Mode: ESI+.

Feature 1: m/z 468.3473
70.0650  93 [C4H8N+]
72.0806  311 [C4H10N+]
84.0807  62 [C5H10N+]
89.0595  999
98.0598  150 [C5H8NO+]
133.0860  477
135.0441  203 [C8H7O2+]
177.1126  69
283.1767  38
468.3477  43 [precursor]
What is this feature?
Best ion formula, uncertain: C30H46NO3+. Estimated probability 0.81. Observed at 16.5 min.

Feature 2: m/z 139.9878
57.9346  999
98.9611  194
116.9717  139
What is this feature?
Reads as inorganic or metal-containing ion. Estimated probability 0.80. Observed at 16.6 min.

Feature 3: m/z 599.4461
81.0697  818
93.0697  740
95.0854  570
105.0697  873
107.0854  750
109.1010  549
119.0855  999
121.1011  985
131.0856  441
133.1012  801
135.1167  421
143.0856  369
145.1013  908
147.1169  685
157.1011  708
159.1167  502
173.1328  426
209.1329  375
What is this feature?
Candidate ion formulas, none certain: C41H59O3+, score 0.83. If right, neutral C41H58O3, [M+H]+. Under C41H59O3+: fragments: 209.1329 C16H17+, 173.1328 C13H17+, 159.1167 C12H15+, 157.1011 C12H13+, 147.1169 C11H15+, 145.1013 C11H13+, 143.0856 C11H11+, 135.1167 C10H15+, 133.1012 C10H13+, 131.0856 C10H11+, 121.1011 C9H13+, 119.0855 C9H11+, 109.1010 C8H13+, 107.0854 C8H11+, 105.0697 C8H9+, 95.0854 C7H11+, 93.0697 C7H9+, 81.0697 C6H9+. Observed at 16.5 min.

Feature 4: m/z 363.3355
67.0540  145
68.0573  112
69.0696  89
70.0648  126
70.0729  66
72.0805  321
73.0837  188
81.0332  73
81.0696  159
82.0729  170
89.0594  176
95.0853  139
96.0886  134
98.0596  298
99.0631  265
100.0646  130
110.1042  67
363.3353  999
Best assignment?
Small ions: 98.0596 C5H8NO+, 95.0853 C7H11+, 89.0594 C4H9O2+, 81.0696 C6H9+, 81.0332 C5H5O+, 72.0805 C4H10N+, 70.0648 C4H8N+, 69.0696 C5H9+, 67.0540 C5H7+. Observed at 16.6 min.

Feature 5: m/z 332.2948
67.0541  202 [C5H7+]
69.0698  90 [C5H9+]
70.0650  225 [C4H8N+]
72.0807  757 [C4H10N+]
79.0541  86 [C6H7+]
81.0334  76 [C5H5O+]
81.0698  219 [C6H9+]
91.0542  126 [C7H7+]
93.0697  91 [C7H9+]
95.0855  197 [C7H11+]
98.0600  999 [C5H8NO+]
107.0856  85 [C8H11+]
109.1012  79 [C8H13+]
121.1012  73 [C9H13+]
124.0761  58 [C7H10NO+]
135.1167  57 [C10H15+]
152.1071  56 [C9H14NO+]
332.2960  220 [precursor]
What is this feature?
C22H38NO+; most likely C22H37NO as [M+H]+. No structure assigned. Estimated probability 0.95. Observed at 16.5 min.

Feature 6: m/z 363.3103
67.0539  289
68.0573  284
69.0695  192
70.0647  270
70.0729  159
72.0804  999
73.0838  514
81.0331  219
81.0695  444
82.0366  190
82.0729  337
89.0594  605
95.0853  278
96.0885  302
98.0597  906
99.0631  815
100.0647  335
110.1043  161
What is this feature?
Small ions: 98.0597 C5H8NO+, 95.0853 C7H11+, 89.0594 C4H9O2+, 81.0695 C6H9+, 81.0331 C5H5O+, 72.0804 C4H10N+, 70.0647 C4H8N+, 69.0695 C5H9+, 67.0539 C5H7+. Observed at 16.6 min.

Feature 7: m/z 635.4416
98.0599  130 [C5H8NO+]
152.0704  245 [C8H10NO2+]
165.0547  35
205.0496  613 [C11H9O4+]
223.1443  63 [C12H19N2O2+]
234.1120  43 [C13H16NO3+]
276.1231  999 [C15H18NO4+]
360.3254  919 [C24H42NO+]
465.2988  38
561.2840  168
563.2987  32
564.3656  89
Best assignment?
Best ion formula, uncertain: C39H59N2O5+. Estimated probability 0.66. Observed at 16.6 min.

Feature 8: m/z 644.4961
87.0439  81 [C4H7O2+]
89.0596  999 [C4H9O2+]
133.0861  526 [C6H13O3+]
145.1003  37
177.1123  50 [C8H17O4+]
Annotation?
C32H70NO11+; most likely C32H66O11 as [M+NH4]+. No structure assigned. Likely class: Organooxygen compounds. Estimated probability 0.88. Observed at 16.5 min.
Candidates for C32H66O11 [M+NH4]+, with the chance of each: CCCCCCCCCCCCOCCOCCOCCOCCOCCOCCOCCOCCOCCOCCO, p=24%; CC(C)CC(C)CC(CC(C)C)OCCOCCOCCOCCOCCOCCOCCOCCOCCOCCO, p=6%; CCCCCCCCCCC(C)OCCOCCOCCOCCOCCOCCOCCOCCOCCOCCO (in silico), p=4%; not listed, p=66%

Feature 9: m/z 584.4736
81.0697  253 [C6H9+]
89.0595  999 [C4H9O2+]
93.0697  337 [C7H9+]
95.0490  634 [C6H7O+]
95.0854  252 [C7H11+]
97.0647  296 [C6H9O+]
105.0697  350 [C8H9+]
107.0854  372 [C8H11+]
109.1010  216 [C8H13+]
119.0855  494 [C9H11+]
121.1011  393 [C9H13+]
133.0860  464 [C6H13O3+]
133.1012  292 [C10H13+]
145.1013  526 [C11H13+]
147.1170  256 [C11H15+]
157.1011  337 [C12H13+]
159.1169  213 [C12H15+]
171.1171  209 [C13H15+]
Identity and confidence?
Tentatively CCCCCCCCCCCCCCOCCOCCOCCOCCOCCOCCOCCOCCO or a related isomer (C30H62O9, [M+NH4]+). Likely class: Organooxygen compounds. This scan alone may not settle the call. Estimated probability 0.53. Observed at 16.4 min.
Candidates for C30H62O9 [M+NH4]+, with the chance of each: CCCCCCCCCCCCCCOCCOCCOCCOCCOCCOCCOCCOCCO, p=53%; CCCCCCCCCCCCOCC(C)OCC(C)OCCOCCOCCOCCOCCOCCO, p=5%; not listed, p=42%

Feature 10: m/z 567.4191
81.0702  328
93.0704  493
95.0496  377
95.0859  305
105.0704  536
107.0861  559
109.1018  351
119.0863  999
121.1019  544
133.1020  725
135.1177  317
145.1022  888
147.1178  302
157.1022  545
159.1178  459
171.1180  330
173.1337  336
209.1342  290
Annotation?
Best ion formula, uncertain: C40H55O2+. This spectrum alone may not be enough to confirm it. Observed at 16.4 min.

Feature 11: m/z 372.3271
67.0546  270 [C5H7+]
69.0701  403 [C5H9+]
79.0545  120 [C6H7+]
81.0702  261 [C6H9+]
84.0811  431 [C5H10N+]
86.0968  999 [C5H12N+]
93.0703  157 [C7H9+]
95.0861  216 [C7H11+]
107.0864  92 [C8H11+]
109.1022  100
112.0763  853 [C6H10NO+]
119.0865  106
121.1020  169 [C9H13+]
133.1019  66 [C10H13+]
135.1175  87 [C10H15+]
152.1079  75 [C9H14NO+]
166.1238  130
372.3296  195 [precursor]
What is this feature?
A weak lead: FA 20:4 amide of piperidine, C25H41NO, [M+H]+. Estimated probability 0.67. Observed at 16.4 min.

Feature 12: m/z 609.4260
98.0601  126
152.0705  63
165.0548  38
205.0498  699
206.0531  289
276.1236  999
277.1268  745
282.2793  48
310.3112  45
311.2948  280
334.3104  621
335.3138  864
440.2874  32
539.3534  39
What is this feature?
Small ions: 152.0705 C8H10NO2+, 98.0601 C5H8NO+. Observed at 16.6 min.

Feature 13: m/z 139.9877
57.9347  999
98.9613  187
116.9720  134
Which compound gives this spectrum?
Reads as inorganic or metal-containing ion. Estimated probability 0.80. Observed at 16.4 min.

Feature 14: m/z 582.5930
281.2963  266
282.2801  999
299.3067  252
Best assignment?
Best ion formula, uncertain: C36H76N3O2+. Observed at 16.5 min.

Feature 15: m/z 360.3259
67.0543  78 [C5H7+]
70.0652  234 [C4H8N+]
72.0808  929 [C4H10N+]
81.0699  100 [C6H9+]
93.0700  31
95.0857  97 [C7H11+]
98.0601  999 [C5H8NO+]
109.1013  46 [C8H13+]
121.1015  32
140.1073  66 [C8H14NO+]
154.1230  57 [C9H16NO+]
168.1388  39
360.3266  109 [precursor]
Identity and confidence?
A weak lead: FA 20:3 amide of pyrrolidine, C24H41NO, [M+H]+. Estimated probability 0.73. Observed at 16.4 min.

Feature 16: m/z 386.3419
67.0540  135 [C5H7+]
70.0650  229 [C4H8N+]
72.0806  999 [C4H10N+]
79.0541  64 [C6H7+]
81.0697  128 [C6H9+]
91.0542  39
93.0699  97 [C7H9+]
95.0854  96 [C7H11+]
98.0599  966 [C5H8NO+]
105.0697  33
107.0853  47 [C8H11+]
109.1011  40 [C8H13+]
119.0855  38
121.1012  67 [C9H13+]
133.1010  35
135.0446  76
140.1071  83 [C8H14NO+]
154.1228  64 [C9H16NO+]
Identity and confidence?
A weak lead: FA 22:4 amide of pyrrolidine, C26H43NO, [M+H]+. Estimated probability 0.61. Observed at 16.5 min.

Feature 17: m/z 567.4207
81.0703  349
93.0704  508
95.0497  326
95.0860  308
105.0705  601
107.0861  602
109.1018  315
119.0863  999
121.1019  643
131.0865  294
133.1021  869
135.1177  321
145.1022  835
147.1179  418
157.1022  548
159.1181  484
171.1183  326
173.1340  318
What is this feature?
Best ion formula, uncertain: C40H55O2+. This spectrum alone may not be enough to confirm it. Observed at 16.4 min.

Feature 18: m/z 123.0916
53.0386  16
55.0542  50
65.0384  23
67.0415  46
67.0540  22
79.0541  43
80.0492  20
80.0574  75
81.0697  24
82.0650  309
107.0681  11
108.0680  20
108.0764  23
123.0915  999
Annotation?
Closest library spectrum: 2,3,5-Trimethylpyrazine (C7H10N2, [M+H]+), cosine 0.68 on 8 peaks; too weak to name it. Candidate ion formulas, none certain: C7H11N2+, score 0.78. If right, neutral C7H10N2, [M+H]+. Under C7H11N2+: main product ions: 82.0650 C5H8N+, 81.0697 C6H9+, 80.0492 C5H6N+, 79.0541 C6H7+, 67.0540 C5H7+, 65.0384 C5H5+, 55.0542 C4H7+, 53.0386 C4H5+. Observed at 16.6 min.

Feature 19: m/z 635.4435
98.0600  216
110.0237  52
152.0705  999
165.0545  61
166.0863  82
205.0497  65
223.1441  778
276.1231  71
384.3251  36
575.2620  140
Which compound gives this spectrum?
Candidate ion formulas, none certain: C39H59N2O5+, score 0.10. Small ions: 152.0705 C8H10NO2+, 110.0237 C5H4NO2+, 98.0600 C5H8NO+. Observed at 16.4 min.

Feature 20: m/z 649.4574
86.0964  130 [C5H12N+]
98.0600  828 [C5H8NO+]
112.0756  576 [C6H10NO+]
165.0547  228 [C9H9O3+]
179.0341  90 [C9H7O4+]
180.1019  94 [C10H14NO2+]
205.0495  913 [C11H9O4+]
231.0652  399 [C13H11O4+]
276.1232  165 [C15H18NO4+]
290.1388  999 [C16H20NO4+]
302.1385  219 [C17H20NO4+]
316.1538  136 [C18H22NO4+]
334.3094  103 [C22H40NO+]
360.3253  731 [C24H42NO+]
372.3257  111 [C25H42NO+]
384.3253  137 [C26H42NO+]
465.2982  99 [C30H41O4+]
536.3719  133 [C34H50NO4+]
What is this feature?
Best ion formula, uncertain: C40H61N2O5+. Estimated probability 0.57. Observed at 16.5 min.

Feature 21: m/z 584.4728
81.0697  137 [C6H9+]
89.0596  999 [C4H9O2+]
93.0698  166 [C7H9+]
95.0854  155 [C7H11+]
105.0698  250 [C8H9+]
107.0855  176 [C8H11+]
109.1011  139 [C8H13+]
119.0855  267 [C9H11+]
121.1011  230 [C9H13+]
133.0860  466 [C6H13O3+]
133.1010  189 [C10H13+]
143.0856  147 [C11H11+]
145.1014  304 [C11H13+]
147.1169  208 [C11H15+]
157.1012  186 [C12H13+]
159.1170  180 [C12H15+]
171.1171  119 [C13H15+]
197.1324  134 [C15H17+]
What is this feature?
C30H66NO9+; most likely C30H62O9 as [M+NH4]+. No structure assigned. This scan alone may not settle the call. Estimated probability 0.78. Observed at 16.7 min.
Candidates for C30H62O9 [M+NH4]+, with the chance of each: CCCCCCCCCCCCCCOCCOCCOCCOCCOCCOCCOCCOCCO, p=41%; CCCCCCCCCCCCOCC(C)OCC(C)OCCOCCOCCOCCOCCOCCO, p=4%; not listed, p=55%

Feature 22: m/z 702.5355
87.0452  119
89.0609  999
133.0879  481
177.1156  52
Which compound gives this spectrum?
Best ion formula, uncertain: C35H76NO12+. Observed at 16.7 min.

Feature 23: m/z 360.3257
67.0542  132 [C5H7+]
69.0698  93 [C5H9+]
70.0651  255 [C4H8N+]
72.0807  619 [C4H10N+]
81.0698  193 [C6H9+]
83.0854  62 [C6H11+]
93.0698  74 [C7H9+]
95.0855  188 [C7H11+]
98.0600  999 [C5H8NO+]
109.1012  89 [C8H13+]
121.1012  62 [C9H13+]
124.0757  76 [C7H10NO+]
138.0914  63 [C8H12NO+]
150.0915  68 [C9H12NO+]
152.1070  114 [C9H14NO+]
166.1227  52 [C10H16NO+]
332.3310  50 [C23H42N+]
360.3258  991 [precursor]
Annotation?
A weak lead: FA 20:3 amide of pyrrolidine, C24H41NO, [M+H]+. Estimated probability 0.72. Observed at 16.7 min.

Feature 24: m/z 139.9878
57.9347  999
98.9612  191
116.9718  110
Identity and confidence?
Reads as inorganic or metal-containing ion. Estimated probability 0.80. Observed at 16.5 min.

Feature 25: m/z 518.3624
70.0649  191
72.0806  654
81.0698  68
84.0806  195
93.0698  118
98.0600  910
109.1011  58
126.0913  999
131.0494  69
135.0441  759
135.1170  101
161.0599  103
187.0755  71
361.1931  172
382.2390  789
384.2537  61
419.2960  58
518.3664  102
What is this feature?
Small ions: 135.1170 C10H15+, 126.0913 C7H12NO+, 109.1011 C8H13+, 98.0600 C5H8NO+, 93.0698 C7H9+, 84.0806 C5H10N+, 81.0698 C6H9+, 72.0806 C4H10N+, 70.0649 C4H8N+. Observed at 16.5 min.

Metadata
Species: Piper
Instrument: Orbitrap ID-X
Preparation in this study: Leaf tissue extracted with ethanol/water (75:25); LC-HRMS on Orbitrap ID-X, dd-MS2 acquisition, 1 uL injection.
Study design: Twenty-seven Piper species were profiled by untargeted LC-HRMS to survey their chemistry, especially alkaloids. Leaf extracts were analysed in data-dependent acquisition mode. Each run is a different species.
Method: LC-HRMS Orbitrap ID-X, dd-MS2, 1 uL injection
Material: leaf
Extract: ethanol/water 75:25
Title: Piper Plants LC-HRMS Screening
Repository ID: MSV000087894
